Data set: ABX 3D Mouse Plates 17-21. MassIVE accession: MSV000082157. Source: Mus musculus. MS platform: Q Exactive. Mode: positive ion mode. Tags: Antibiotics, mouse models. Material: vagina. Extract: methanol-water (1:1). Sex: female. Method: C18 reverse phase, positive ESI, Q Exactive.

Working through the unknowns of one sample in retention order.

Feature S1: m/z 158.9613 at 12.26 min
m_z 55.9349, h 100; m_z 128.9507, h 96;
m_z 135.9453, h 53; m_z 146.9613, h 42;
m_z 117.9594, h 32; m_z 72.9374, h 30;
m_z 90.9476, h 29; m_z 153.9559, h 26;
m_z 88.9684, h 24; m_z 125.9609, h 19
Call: Likely inorganic or metal-containing ion. Estimated probability 0.80.

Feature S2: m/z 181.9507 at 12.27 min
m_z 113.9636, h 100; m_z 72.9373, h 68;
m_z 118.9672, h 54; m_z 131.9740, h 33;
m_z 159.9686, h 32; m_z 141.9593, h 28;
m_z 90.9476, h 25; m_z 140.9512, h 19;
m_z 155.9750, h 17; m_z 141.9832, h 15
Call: Likely inorganic or metal-containing ion. Estimated probability 0.80.

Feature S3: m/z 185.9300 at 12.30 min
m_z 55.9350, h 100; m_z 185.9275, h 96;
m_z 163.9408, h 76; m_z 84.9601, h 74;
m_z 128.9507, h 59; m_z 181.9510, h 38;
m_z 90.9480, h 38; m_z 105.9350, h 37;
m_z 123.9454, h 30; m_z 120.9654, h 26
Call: Likely inorganic or metal-containing ion. Estimated probability 0.80.
